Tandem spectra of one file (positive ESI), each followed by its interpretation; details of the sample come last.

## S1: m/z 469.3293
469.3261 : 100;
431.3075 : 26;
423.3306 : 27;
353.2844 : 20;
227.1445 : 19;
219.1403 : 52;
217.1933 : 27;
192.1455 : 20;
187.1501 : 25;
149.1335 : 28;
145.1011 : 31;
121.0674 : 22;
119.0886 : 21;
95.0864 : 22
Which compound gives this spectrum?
Low-mass fragments fit 145.1011 C11H13+. RT = 6.2 min

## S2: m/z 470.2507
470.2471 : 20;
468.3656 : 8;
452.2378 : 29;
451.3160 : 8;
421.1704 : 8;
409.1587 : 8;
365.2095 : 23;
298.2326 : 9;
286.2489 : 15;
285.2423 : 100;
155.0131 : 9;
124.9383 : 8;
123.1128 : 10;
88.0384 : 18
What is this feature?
Tentatively the lipid LPS 14:0 (C20H40NO9P, [M+H]+). (p = 0.60). RT = 6.6 min.
Annotated peaks: 88.0384 = C3H6NO2+; 285.2423 = C17H33O3+; 365.2095 = C17H34O6P+; 470.2471 = C20H41NO9P+ precursor

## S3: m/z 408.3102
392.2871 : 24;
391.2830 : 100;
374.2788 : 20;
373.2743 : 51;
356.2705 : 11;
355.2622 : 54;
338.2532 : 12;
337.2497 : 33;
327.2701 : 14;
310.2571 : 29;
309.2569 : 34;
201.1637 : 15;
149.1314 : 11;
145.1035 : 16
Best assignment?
[M+NH4]+ of C24H38O4; a weak lead is 12-Ketolithocholic acid, CC(CCC(=O)O)C1CCC2C3CCC4CC(O)CCC4(C)C3CC(=O)C12C or something close to it. This scan alone may not settle the call. (p = 0.51). RT = 6.2 min.
Candidates for C24H38O4 [M+NH4]+, with the chance of each: 12-Ketolithocholic acid, CC(CCC(=O)O)C1CCC2C3CCC4CC(O)CCC4(C)C3CC(=O)C12C: 19%; CC(CCC(=O)O)C1CCC2C3CC(=O)C4CC(O)CCC4(C)C3CCC12C: 5%; CC(CCC(=O)O)C1CCC2C3CCC4CCCCC4(C)C3C(=O)C(O)C12C: 3%; other: 73%
Annotated peaks: 149.1314 = C11H17+; 201.1637 = C15H21+; 309.2569 = C23H33+ (CH9NO4 lost); 355.2622 = C24H35O2+ (2 H2O + NH3 lost); 356.2705 = C24H36O2+•; 373.2743 = C24H37O3+ (H2O + NH3 lost); 391.2830 = C24H39O4+ (NH3 lost)

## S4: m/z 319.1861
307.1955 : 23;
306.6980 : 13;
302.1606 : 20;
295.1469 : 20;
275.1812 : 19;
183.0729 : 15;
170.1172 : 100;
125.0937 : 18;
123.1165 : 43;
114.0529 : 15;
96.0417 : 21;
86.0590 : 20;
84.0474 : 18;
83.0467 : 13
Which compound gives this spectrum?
Best ion formula, uncertain: C14H27N2O6+. RT = 6.4 min

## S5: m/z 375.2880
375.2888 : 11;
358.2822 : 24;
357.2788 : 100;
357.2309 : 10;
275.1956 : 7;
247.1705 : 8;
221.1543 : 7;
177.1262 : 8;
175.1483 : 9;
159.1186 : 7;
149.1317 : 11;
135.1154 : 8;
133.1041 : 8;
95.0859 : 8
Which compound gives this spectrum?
Best ion formula, uncertain: C24H39O3+. Class: Steroids and steroid derivatives. (p = 0.86). RT = 6.6 min.
Annotated peaks: 95.0859 = C7H11+; 149.1317 = C11H17+; 175.1483 = C13H19+; 177.1262 = C12H17O+; 357.2788 = C24H37O2+ (H2O lost); 375.2888 = C24H39O3+ precursor

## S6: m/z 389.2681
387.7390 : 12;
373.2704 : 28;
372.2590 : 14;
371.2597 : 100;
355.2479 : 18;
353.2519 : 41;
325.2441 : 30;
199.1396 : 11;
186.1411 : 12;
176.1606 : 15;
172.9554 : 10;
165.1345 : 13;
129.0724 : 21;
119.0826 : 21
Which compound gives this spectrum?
Best ion formula, uncertain: C24H37O4+. RT = 6.3 min

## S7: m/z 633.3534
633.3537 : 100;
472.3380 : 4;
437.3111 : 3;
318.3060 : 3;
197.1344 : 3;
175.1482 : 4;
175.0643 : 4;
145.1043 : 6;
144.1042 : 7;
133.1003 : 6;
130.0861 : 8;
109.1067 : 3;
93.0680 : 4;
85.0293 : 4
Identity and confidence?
Low-mass fragments fit 133.1003 C10H13+, 130.0861 C6H12NO2+. RT = 6.6 min

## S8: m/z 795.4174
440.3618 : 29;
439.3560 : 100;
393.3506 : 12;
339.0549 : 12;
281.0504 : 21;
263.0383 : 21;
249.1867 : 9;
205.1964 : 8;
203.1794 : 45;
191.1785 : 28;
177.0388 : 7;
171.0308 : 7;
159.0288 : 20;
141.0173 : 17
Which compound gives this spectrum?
[M+H]+ of C41H62O15; a weak lead is Betavulgaroside IV, CC1(C)CCC2(C(=O)O)CCC3(C)C(=CCC4C5(C)CCC(OC6OC(C(=O)O)C(O)C(OC(OCC(=O)O)C(O)C(=O)O)C6O)C(C)(C)C5CCC43C)C2C1 or something close to it. (p = 0.68). RT = 6.8 min.
Candidates for C41H62O15 [M+H]+, with the chance of each: Betavulgaroside IV, CC1(C)CCC2(C(=O)O)CCC3(C)C(=CCC4C5(C)CCC(OC6OC(C(=O)O)C(O)C(OC(OCC(=O)O)C(O)C(=O)O)C6O)C(C)(C)C5CCC43C)C2C1: 68%; other: 32%
Annotated peaks: 141.0173 = C6H5O4+; 159.0288 = C6H7O5+; 177.0388 = C6H9O6+; 191.1785 = C14H23+; 203.1794 = C15H23+; 263.0383 = C9H11O9+; 281.0504 = C9H13O10+; 339.0549 = C11H15O12+; 393.3506 = C29H45+; 439.3560 = C30H47O2+

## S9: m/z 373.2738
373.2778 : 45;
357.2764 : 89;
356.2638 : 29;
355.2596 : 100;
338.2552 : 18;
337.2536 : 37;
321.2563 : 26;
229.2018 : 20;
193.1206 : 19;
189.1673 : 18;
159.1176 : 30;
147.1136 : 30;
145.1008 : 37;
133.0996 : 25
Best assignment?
Composition C24H37O3+; not identified further. RT = 6.8 min

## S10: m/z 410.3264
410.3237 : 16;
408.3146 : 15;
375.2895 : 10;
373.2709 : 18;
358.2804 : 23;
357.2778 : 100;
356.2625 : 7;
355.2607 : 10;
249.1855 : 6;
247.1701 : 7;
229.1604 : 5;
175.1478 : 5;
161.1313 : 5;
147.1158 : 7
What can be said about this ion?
[M+NH4]+ of C24H40O4; probably Deoxycholic acid, CC(CCC(=O)O)C1CCC2C3CCC4CC(O)CCC4(C)C3CC(O)C12C or a near isomer. This scan alone may not settle the call. (p = 0.81). RT = 6.8 min.
Candidates for C24H40O4 [M+NH4]+, with the chance of each: Deoxycholic acid, CC(CCC(=O)O)C1CCC2C3CCC4CC(O)CCC4(C)C3CC(O)C12C: 25%; Hyodeoxycholic acid, CC(CCC(=O)O)C1CCC2C3CC(O)C4CC(O)CCC4(C)C3CCC12C: 9%; CC1CCC2(C)C(C1)CC(O)C1C3CCC(C(C)CCC(=O)O)C3C(O)CC12: 9%; CC(CCC(=O)O)C1CCC2C3CCC4CC(O)CCC4(C)C3C(O)CC12C: 8%; ChenoDeoxyCholic acid, CC(CCC(=O)O)C1CCC2C3C(O)CC4CC(O)CCC4(C)C3CCC12C: 8%; other: 41%
Annotated peaks: 147.1158 = C11H15+; 161.1313 = C12H17+; 175.1478 = C13H19+; 249.1855 = C16H25O2+; 357.2778 = C24H37O2+ (2 H2O + NH3 lost); 375.2895 = C24H39O3+ (H2O + NH3 lost); 410.3237 = C24H44NO4+ precursor

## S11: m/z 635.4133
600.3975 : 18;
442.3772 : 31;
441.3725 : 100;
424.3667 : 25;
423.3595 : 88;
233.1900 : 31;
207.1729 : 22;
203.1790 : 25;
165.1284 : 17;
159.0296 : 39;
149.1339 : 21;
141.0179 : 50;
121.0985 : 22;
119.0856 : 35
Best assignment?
Best ion formula, uncertain: C36H59O9+. RT = 6.4 min

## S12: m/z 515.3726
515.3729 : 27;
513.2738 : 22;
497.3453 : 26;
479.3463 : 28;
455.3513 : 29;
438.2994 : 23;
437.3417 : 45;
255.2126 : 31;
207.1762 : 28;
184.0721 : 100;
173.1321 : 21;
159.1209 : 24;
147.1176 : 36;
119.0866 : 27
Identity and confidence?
Mass differences fit C2H4O2 to 455.3513. Low-mass fragments fit 173.1321 C13H17+. RT = 6.6 min

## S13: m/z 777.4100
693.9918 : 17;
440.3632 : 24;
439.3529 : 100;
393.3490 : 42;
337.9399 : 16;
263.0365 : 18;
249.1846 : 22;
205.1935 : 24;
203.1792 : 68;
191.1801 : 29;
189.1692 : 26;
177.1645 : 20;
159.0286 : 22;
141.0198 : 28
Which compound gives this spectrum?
Low-mass fragments fit 159.0286 C6H7O5+. RT = 6.8 min

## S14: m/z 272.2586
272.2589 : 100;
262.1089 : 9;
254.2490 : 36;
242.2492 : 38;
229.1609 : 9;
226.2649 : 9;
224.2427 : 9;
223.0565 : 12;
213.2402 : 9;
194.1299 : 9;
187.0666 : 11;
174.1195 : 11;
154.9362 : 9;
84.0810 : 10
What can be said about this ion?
Best ion formula, uncertain: C16H34NO2+. RT = 6.5 min

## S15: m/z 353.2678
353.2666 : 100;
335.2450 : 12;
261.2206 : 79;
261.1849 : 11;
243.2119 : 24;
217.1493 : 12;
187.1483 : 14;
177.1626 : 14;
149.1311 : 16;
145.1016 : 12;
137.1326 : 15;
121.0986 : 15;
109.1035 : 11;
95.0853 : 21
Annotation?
Tentatively the lipid MG 18:3 (C21H36O4, [M+H]+). RT = 6.9 min

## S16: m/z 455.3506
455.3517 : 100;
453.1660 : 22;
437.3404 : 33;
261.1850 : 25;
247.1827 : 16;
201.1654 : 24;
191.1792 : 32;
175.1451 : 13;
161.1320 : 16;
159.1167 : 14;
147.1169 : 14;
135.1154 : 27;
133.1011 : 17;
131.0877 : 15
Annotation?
Likely formula C30H46O3 ([M+H]+, ion C30H47O3+). RT = 6.5 min

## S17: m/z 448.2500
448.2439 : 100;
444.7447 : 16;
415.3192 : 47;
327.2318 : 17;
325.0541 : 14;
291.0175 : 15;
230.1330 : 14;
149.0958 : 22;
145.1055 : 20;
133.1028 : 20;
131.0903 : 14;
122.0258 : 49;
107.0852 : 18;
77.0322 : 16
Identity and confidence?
Low-mass fragments fit 149.0958 C10H13O+, 107.0852 C8H11+. RT = 6.7 min

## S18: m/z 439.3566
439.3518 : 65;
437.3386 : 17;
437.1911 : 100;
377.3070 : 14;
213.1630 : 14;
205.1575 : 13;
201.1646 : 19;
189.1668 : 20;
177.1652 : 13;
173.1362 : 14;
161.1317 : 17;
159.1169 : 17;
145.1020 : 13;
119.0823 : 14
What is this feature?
Low-mass fragments fit 161.1317 C12H17+, 159.1169 C12H15+. RT = 6.4 min

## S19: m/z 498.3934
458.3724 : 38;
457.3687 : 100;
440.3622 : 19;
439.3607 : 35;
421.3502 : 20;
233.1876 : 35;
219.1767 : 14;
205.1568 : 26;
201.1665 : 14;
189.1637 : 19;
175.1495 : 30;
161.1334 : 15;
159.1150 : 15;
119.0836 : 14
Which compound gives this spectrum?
Best ion formula, uncertain: C32H52NO3+. This ion alone may not settle the call. RT = 6.4 min

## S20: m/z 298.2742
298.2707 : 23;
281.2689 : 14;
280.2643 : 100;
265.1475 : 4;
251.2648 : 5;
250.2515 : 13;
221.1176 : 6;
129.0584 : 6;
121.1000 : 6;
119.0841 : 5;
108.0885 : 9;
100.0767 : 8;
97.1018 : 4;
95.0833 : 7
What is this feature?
Composition C18H36NO2+; not identified further. RT = 6.4 min

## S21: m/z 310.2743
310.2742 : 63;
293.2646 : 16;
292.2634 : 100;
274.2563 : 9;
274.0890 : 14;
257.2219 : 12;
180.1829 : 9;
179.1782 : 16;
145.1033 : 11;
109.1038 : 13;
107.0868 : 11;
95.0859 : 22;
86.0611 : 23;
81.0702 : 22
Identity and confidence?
Composition C19H36NO2+; not identified further. This scan alone may not settle the call. (p = 0.92). RT = 6.5 min.
Annotated peaks: 81.0702 = C6H9+; 95.0859 = C7H11+; 179.1782 = C13H23+; 292.2634 = C19H34NO+ (H2O lost); 310.2742 = C19H36NO2+ precursor

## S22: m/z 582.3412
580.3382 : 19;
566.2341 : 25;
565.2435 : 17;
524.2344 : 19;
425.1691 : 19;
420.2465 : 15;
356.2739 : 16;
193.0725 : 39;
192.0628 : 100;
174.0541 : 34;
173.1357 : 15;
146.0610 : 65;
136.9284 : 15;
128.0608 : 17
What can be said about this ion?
Composition C34H48NO7+; not identified further. This scan alone may not settle the call. Much of the strong signal is not assigned to this ion. RT = 6.6 min

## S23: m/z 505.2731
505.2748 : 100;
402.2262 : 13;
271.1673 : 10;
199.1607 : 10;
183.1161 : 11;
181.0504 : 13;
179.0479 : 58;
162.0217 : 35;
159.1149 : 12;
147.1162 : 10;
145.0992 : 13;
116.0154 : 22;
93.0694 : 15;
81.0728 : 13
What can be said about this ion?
Low-mass fragments fit 147.1162 C11H15+, 93.0694 C7H9+. RT = 6.6 min

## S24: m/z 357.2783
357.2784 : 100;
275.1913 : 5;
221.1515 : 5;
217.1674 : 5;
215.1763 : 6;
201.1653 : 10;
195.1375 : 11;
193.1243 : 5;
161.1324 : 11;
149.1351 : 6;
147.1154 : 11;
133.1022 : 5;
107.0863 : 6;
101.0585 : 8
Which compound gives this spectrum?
Composition C24H37O2+; not identified further. RT = 6.6 min

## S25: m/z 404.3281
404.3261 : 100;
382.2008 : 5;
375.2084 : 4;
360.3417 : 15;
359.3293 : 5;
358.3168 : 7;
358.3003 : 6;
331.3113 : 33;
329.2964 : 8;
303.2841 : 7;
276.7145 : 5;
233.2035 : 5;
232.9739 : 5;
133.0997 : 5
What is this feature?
Best ion formula, uncertain: C24H42N3O2+. This scan alone may not settle the call. RT = 6.4 min

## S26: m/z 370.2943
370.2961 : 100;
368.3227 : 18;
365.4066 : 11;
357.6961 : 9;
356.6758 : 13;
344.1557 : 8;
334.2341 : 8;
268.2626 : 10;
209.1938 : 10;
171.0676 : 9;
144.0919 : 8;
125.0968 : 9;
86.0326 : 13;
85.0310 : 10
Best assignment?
Composition C21H40NO4+; not identified further. This scan alone may not settle the call. RT = 6.6 min

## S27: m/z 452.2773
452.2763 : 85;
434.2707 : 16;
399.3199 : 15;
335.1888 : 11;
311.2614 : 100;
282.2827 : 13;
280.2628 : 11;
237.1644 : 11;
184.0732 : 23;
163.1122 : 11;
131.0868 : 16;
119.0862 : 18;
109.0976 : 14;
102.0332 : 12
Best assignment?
Best ion formula, uncertain: C21H43NO7P+. RT = 6.9 min

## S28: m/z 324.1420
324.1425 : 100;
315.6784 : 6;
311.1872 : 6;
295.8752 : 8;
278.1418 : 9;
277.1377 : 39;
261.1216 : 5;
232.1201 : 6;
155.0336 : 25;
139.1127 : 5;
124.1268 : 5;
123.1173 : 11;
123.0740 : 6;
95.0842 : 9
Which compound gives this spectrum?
Best ion formula, uncertain: C14H23NNaO6+. The call may need more than this one scan. RT = 6.4 min

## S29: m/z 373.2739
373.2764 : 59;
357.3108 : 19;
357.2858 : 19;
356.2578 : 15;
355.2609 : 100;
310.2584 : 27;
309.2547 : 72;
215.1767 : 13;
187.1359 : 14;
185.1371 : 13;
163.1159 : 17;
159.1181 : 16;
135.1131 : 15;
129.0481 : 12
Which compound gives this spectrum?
Low-mass fragments fit 135.1131 C5H15N2O2+. RT = 6.2 min

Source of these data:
Species: Mus musculus
MS platform: maXis
Study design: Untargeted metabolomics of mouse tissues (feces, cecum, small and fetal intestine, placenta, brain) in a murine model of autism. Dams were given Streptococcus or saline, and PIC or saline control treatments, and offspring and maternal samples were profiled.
Dataset: CalTech murine model autism study
